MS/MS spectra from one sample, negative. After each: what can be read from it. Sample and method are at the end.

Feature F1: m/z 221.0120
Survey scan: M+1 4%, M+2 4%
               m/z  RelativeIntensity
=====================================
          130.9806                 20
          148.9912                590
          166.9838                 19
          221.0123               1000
Reads as metal adduct ion. Observed at 12.7 min.

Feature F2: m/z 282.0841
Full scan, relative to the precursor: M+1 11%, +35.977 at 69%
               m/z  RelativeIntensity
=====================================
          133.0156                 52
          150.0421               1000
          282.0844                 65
Likely Guanosine, Nc1nc2c(ncn2C2OC(CO)C(O)C2O)c(=O)[nH]1 or a close isomer (C10H13N5O5, [M-H]-). Observed at 15.0 min.
Fragment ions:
- 150.0421: C5H4N5O-
- 282.0844: C10H12N5O5- (precursor)
Ranked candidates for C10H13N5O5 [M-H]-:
- 0.32 Guanosine, Nc1nc2c(ncn2C2OC(CO)C(O)C2O)c(=O)[nH]1
- 0.05 Nc1nc2c(ncn2C2(O)COC(CO)C2O)c(=O)[nH]1
- 0.63 none of these

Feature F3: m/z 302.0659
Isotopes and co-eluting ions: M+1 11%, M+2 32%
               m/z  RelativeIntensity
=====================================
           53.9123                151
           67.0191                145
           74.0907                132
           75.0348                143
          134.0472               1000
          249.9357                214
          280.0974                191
[M+Cl]- of C10H13N5O4; best candidate, uncertain: Adenosine, Nc1ncnc2c1ncn2C1OC(CO)C(O)C1O. Observed at 12.6 min.
Fragment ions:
- 67.0191: C4H3O-
- 134.0472: C5H4N5-
Ranked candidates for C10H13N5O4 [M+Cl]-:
- 0.64 Adenosine, Nc1ncnc2c1ncn2C1OC(CO)C(O)C1O
- 0.36 none of these

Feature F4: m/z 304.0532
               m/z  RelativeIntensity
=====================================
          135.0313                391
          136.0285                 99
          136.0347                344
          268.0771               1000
Ion formula C10H12ClN4O5-; adduct and structure open. The selected precursor is its M+1 isotope peak. Observed at 13.5 min.

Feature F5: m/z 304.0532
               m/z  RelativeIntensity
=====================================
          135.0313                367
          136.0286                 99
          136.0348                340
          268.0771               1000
Ion formula C10H12ClN4O5-; adduct and structure open. The selected precursor is its M+1 isotope peak. Observed at 13.8 min.

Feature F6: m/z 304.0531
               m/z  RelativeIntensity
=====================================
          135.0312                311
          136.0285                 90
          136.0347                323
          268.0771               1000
Ion formula C10H12ClN4O5-; adduct and structure open. The selected precursor is its M+1 isotope peak. Observed at 13.7 min.

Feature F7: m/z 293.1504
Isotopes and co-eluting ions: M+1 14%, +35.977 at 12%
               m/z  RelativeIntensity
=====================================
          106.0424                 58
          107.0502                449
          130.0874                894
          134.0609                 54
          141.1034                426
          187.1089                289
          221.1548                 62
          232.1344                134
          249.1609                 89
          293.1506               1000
[M-H]- of C15H22N2O4; a weak lead is H-Tyr-Leu-OH, CC(C)CC(NC(=O)C(N)Cc1ccc(O)cc1)C(=O)O or something close to it. Class: Carboxylic acids and derivatives. Observed at 14.2 min.
Fragment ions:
- 107.0502: C7H7O-
- 130.0874: C6H12NO2-
- 134.0609: C8H8NO-
- 141.1034: C7H13N2O-
- 187.1089: C8H15N2O3-
- 221.1548: C14H21O2-
- 232.1344: C14H18NO2-
- 249.1609: C14H21N2O2-
- 293.1506: C15H21N2O4- (precursor)
Ranked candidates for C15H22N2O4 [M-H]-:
- 0.54 H-Tyr-Leu-OH, CC(C)CC(NC(=O)C(N)Cc1ccc(O)cc1)C(=O)O
- 0.34 H-Tyr-Ile-OH, CCC(C)C(NC(=O)C(N)Cc1ccc(O)cc1)C(=O)O
- 0.12 none of these

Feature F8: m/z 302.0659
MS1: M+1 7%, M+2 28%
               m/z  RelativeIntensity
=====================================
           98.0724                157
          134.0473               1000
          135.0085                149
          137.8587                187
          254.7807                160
[M+Cl]- of C10H13N5O4, probably Adenosine, Nc1ncnc2c1ncn2C1OC(CO)C(O)C1O. Observed at 12.7 min.
Fragment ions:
- 98.0724: C4H8N3-
- 134.0473: C5H4N5- deprotonated adenine
Ranked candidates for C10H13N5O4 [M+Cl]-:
- 0.71 Adenosine, Nc1ncnc2c1ncn2C1OC(CO)C(O)C1O
- 0.29 none of these

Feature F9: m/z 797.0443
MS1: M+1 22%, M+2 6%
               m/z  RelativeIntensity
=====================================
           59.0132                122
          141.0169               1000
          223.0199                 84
Probably not a sample metabolite as such: salt cluster ion, C20H30O20Na9-. Observed at 15.5 min.

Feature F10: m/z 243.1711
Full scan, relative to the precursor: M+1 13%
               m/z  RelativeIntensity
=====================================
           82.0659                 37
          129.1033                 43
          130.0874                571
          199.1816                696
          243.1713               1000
Likely formula C12H24N2O3 ([M-H]-, ion C12H23N2O3-). Class: Carboxylic acids and derivatives. Observed at 13.8 min.
Fragment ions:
- 82.0659: C5H8N-
- 129.1033: C6H13N2O-
- 130.0874: C6H12NO2-
- 199.1816: C11H23N2O-
- 243.1713: C12H23N2O3- (precursor)
Ranked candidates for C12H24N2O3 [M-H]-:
- 0.30 Leucylleucine, CC(C)CC(N)C(=O)NC(CC(C)C)C(=O)O
- 0.13 H-Leu-Ile-OH, CCC(C)C(NC(=O)C(N)CC(C)C)C(=O)O
- 0.05 H-Ile-Leu-OH, CCC(C)C(N)C(=O)NC(CC(C)C)C(=O)O
- 0.04 Isoleucylisoleucine, CCC(C)C(N)C(=O)NC(C(=O)O)C(C)CC
- 0.48 none of these

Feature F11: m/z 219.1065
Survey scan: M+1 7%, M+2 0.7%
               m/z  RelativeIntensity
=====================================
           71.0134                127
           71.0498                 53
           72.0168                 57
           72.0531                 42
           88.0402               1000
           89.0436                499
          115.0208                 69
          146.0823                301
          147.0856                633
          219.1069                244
[M-H]- of C9H17NO5, probably pantothenic acid, CC(C)(CO)C(O)C(=O)NCCC(=O)O. Class: Organooxygen compounds. The selected precursor is its M+1 isotope peak. Observed at 12.7 min.

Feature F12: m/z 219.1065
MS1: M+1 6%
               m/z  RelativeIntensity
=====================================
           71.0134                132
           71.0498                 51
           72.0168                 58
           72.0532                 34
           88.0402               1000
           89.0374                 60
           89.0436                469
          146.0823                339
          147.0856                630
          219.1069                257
[M-H]- of C9H17NO5, probably pantothenic acid, CC(C)(CO)C(O)C(=O)NCCC(=O)O. Class: Organooxygen compounds. The selected precursor is its M+1 isotope peak. Observed at 13.0 min.

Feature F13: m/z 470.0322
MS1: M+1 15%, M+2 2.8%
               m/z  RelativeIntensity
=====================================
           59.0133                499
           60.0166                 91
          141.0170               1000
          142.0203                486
Probably not a sample metabolite as such: magnesium adduct ion, MgC18H15O12Na-. Observed at 15.4 min.

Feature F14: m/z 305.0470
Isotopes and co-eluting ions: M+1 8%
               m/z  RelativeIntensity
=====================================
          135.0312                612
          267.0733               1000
[M+Cl]- of C10H12N4O5, probably Inosine, O=c1nc[nH]c2c1ncn2C1OC(CO)C(O)C1O. The selected precursor is its M+2 isotope peak. Observed at 13.9 min.

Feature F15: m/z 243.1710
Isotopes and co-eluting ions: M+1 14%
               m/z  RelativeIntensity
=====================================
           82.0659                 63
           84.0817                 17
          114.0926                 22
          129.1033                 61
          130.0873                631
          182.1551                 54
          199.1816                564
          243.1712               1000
Likely formula C12H24N2O3 ([M-H]-, ion C12H23N2O3-). Observed at 13.2 min.
Fragment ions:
- 82.0659: C5H8N-
- 129.1033: C6H13N2O-
- 130.0873: C6H12NO2-
- 182.1551: C11H20NO-
- 199.1816: C11H23N2O-
- 243.1712: C12H23N2O3- (precursor)
Ranked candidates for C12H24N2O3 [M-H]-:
- 0.30 Leucylleucine, CC(C)CC(N)C(=O)NC(CC(C)C)C(=O)O
- 0.13 H-Leu-Ile-OH, CCC(C)C(NC(=O)C(N)CC(C)C)C(=O)O
- 0.05 H-Ile-Leu-OH, CCC(C)C(N)C(=O)NC(CC(C)C)C(=O)O
- 0.04 Isoleucylisoleucine, CCC(C)C(N)C(=O)NC(C(=O)O)C(C)CC
- 0.48 none of these

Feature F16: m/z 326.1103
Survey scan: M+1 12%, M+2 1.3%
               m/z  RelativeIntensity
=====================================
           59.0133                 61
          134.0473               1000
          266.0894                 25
[M+CH3COO]- of C10H13N5O4, probably Adenosine, Nc1ncnc2c1ncn2C1OC(CO)C(O)C1O. Class: Purine nucleosides. Observed at 12.3 min.
Fragment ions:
- 59.0133: C2H3O2-
- 134.0473: C5H4N5- deprotonated adenine
Ranked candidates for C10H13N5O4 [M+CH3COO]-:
- 0.72 Adenosine, Nc1ncnc2c1ncn2C1OC(CO)C(O)C1O
- 0.28 none of these

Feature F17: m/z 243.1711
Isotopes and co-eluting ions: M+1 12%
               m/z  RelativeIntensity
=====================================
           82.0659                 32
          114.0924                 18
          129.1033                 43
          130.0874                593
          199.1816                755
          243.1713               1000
Likely formula C12H24N2O3 ([M-H]-, ion C12H23N2O3-). Class: Carboxylic acids and derivatives. Observed at 13.7 min.
Fragment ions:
- 82.0659: C5H8N-
- 129.1033: C6H13N2O-
- 130.0874: C6H12NO2-
- 199.1816: C11H23N2O-
- 243.1713: C12H23N2O3- (precursor)
Ranked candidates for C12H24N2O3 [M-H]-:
- 0.30 Leucylleucine, CC(C)CC(N)C(=O)NC(CC(C)C)C(=O)O
- 0.13 H-Leu-Ile-OH, CCC(C)C(NC(=O)C(N)CC(C)C)C(=O)O
- 0.05 H-Ile-Leu-OH, CCC(C)C(N)C(=O)NC(CC(C)C)C(=O)O
- 0.04 Isoleucylisoleucine, CCC(C)C(N)C(=O)NC(C(=O)O)C(C)CC
- 0.48 none of these

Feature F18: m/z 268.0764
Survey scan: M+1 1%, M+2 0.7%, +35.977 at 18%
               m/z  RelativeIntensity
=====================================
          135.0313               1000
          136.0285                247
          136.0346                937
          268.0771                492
[M-H]- of C10H12N4O5; best candidate, uncertain: Inosine, O=c1nc[nH]c2c1ncn2C1OC(CO)C(O)C1O. The selected precursor is its M+1 isotope peak. Observed at 13.9 min.

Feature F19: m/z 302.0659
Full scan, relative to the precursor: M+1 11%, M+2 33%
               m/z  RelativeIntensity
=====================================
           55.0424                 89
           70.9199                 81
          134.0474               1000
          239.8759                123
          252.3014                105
[M+Cl]- of C10H13N5O4, probably Adenosine, Nc1ncnc2c1ncn2C1OC(CO)C(O)C1O. Observed at 12.3 min.
Fragment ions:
- 134.0474: C5H4N5- deprotonated adenine
Ranked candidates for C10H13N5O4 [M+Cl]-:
- 0.71 Adenosine, Nc1ncnc2c1ncn2C1OC(CO)C(O)C1O
- 0.29 none of these

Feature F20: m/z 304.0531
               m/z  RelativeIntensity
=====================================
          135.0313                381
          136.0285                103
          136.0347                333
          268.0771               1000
Ion formula C10H12ClN4O5-; adduct and structure open. The selected precursor is its M+1 isotope peak. Observed at 13.3 min.

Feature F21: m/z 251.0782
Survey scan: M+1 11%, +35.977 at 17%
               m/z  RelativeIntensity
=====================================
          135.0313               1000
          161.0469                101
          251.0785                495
[M-H]- of C10H12N4O4, probably Deoxyinosine, O=c1[nH]cnc2c1ncn2C1CC(O)C(CO)O1. Observed at 12.4 min.
Fragment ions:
- 135.0313: C5H3N4O- (piece *n1cnc2c(=O)[nH]cnc21)
- 161.0469: C7H5N4O-
- 251.0785: C10H11N4O4- (precursor)
Ranked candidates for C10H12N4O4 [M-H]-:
- 0.75 Deoxyinosine, O=c1[nH]cnc2c1ncn2C1CC(O)C(CO)O1
- 0.25 none of these

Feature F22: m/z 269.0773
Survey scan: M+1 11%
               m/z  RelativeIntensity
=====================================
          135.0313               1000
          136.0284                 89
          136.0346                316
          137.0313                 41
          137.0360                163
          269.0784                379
Losses from the precursor: C5H8O4 to 137.0360. Small ions: 135.0313 C5H3N4O-. No formula scored well. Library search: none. Observed at 13.5 min.

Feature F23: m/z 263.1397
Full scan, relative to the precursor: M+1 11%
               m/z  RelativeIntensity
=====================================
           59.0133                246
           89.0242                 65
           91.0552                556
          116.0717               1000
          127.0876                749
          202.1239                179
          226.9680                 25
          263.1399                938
Likely Phenylalanylvaline, CC(C)C(NC(=O)C(N)Cc1ccccc1)C(=O)O or a close isomer (C14H20N2O3, [M-H]-). Class: Carboxylic acids and derivatives. Observed at 13.3 min.
Fragment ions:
- 59.0133: C2H3O2-
- 89.0242: C3H5O3-
- 91.0552: C7H7-
- 116.0717: C5H10NO2-
- 127.0876: C6H11N2O-
- 202.1239: C13H16NO-
- 263.1399: C14H19N2O3- (precursor)
Ranked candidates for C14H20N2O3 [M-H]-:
- 0.88 Phenylalanylvaline, CC(C)C(NC(=O)C(N)Cc1ccccc1)C(=O)O
- 0.12 none of these

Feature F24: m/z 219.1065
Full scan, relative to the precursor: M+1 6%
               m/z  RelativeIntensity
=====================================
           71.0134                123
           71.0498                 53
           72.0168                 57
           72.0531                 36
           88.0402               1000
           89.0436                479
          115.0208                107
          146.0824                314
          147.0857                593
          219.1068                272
[M-H]- of C9H17NO5, probably pantothenic acid, CC(C)(CO)C(O)C(=O)NCCC(=O)O. The selected precursor is its M+1 isotope peak. Observed at 12.6 min.

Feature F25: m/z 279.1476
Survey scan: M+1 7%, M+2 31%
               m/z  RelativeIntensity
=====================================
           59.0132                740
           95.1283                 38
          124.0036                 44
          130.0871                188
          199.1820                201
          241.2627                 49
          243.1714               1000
[M+Cl]- of C12H24N2O3; a weak lead is 2-(2-aminohexanoylamino)-4-methylpentanoic acid, CCCCC(N)C(=O)NC(CC(C)C)C(=O)O or something close to it. Class: Carboxylic acids and derivatives. This ion alone may not settle the call. Observed at 13.6 min.
Fragment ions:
- 59.0132: C2H3O2-
- 130.0871: C6H12NO2-
- 199.1820: C11H23N2O-
- 243.1714: C12H23N2O3-

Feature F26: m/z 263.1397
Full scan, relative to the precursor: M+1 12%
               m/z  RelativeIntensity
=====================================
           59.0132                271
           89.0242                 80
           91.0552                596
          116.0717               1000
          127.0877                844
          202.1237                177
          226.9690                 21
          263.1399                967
Likely Phenylalanylvaline, CC(C)C(NC(=O)C(N)Cc1ccccc1)C(=O)O or a close isomer (C14H20N2O3, [M-H]-). Observed at 13.2 min.
Fragment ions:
- 59.0132: C2H3O2-
- 89.0242: C3H5O3-
- 91.0552: C7H7-
- 116.0717: C5H10NO2-
- 127.0877: C6H11N2O-
- 202.1237: C13H16NO-
- 263.1399: C14H19N2O3- (precursor)
Ranked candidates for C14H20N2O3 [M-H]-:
- 0.88 Phenylalanylvaline, CC(C)C(NC(=O)C(N)Cc1ccccc1)C(=O)O
- 0.12 none of these

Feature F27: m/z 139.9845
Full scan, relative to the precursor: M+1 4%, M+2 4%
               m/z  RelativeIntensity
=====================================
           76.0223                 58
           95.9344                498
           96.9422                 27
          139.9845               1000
[M-H]- of C2H7NO2S2; best candidate, uncertain: [hydroxysulfonothioyl(methyl)amino]methane, CN(C)S(=O)(O)=S. Observed at 13.3 min.
Fragment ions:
- 76.0223: C2H6NS-
- 96.9422: HO2S2-
- 139.9845: C2H6NO2S2- (precursor)
Ranked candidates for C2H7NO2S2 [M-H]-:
- 0.51 [hydroxysulfonothioyl(methyl)amino]methane, CN(C)S(=O)(O)=S
- 0.12 Thiotaurine, NCCS(=O)(O)=S
- 0.04 (hydroxysulfonothioylamino)ethane, CCNS(=O)(O)=S
- 0.33 none of these

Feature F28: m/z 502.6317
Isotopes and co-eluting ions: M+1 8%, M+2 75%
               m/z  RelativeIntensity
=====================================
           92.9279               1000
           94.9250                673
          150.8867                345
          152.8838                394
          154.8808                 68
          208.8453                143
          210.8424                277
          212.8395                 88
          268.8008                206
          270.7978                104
Reads as inorganic or metal-containing ion. Observed at 15.1 min.

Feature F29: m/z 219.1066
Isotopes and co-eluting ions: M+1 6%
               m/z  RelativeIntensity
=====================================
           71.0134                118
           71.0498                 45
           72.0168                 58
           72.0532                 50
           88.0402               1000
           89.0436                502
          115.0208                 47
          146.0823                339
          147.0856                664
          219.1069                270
C9H17NO5, seen as [M-H]-; assigned to pantothenic acid, CC(C)(CO)C(O)C(=O)NCCC(=O)O. The selected precursor is its M+1 isotope peak. Observed at 12.9 min.

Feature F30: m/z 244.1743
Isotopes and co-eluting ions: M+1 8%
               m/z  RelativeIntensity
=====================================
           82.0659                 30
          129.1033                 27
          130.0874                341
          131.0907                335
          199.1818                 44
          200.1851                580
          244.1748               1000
Ion formula C12H23N2O3-; adduct and structure open. The selected precursor is its M+1 isotope peak. Observed at 13.5 min.

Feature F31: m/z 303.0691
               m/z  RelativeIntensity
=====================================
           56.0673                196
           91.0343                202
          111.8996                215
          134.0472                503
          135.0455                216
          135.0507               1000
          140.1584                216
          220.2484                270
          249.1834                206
Tentative composition C10H13ClN5O4-. The selected precursor is its M+1 isotope peak. Observed at 12.4 min.

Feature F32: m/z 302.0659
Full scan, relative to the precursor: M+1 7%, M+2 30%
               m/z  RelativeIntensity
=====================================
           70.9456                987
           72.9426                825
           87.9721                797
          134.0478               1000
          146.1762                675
[M+Cl]- of C10H13N5O4, probably Adenosine, Nc1ncnc2c1ncn2C1OC(CO)C(O)C1O. Much of the strong signal is not assigned to this ion. Observed at 12.8 min.

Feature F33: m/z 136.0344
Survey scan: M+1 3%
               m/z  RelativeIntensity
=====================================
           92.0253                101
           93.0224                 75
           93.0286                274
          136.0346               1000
Ion formula C5H3N4O-; adduct and structure open. The selected precursor is its M+1 isotope peak. Observed at 12.3 min.

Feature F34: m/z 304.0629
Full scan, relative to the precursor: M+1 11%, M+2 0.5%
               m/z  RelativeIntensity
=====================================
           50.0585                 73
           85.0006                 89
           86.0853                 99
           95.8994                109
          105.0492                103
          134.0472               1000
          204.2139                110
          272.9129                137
[M+Cl]- of C10H13N5O4; best candidate, uncertain: Adenosine, Nc1ncnc2c1ncn2C1OC(CO)C(O)C1O. The selected precursor is its M+2 isotope peak. Observed at 12.3 min.

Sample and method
Organism or sample type: Mus musculus
Acquired on: Thermo Exactive Plus Orbitrap
Method: HILIC, negative mode
Genotype: wild type
Material: bone marrow-derived macrophages
Treatment: cystine starvation plus LPS
Time: 9 h
Sample: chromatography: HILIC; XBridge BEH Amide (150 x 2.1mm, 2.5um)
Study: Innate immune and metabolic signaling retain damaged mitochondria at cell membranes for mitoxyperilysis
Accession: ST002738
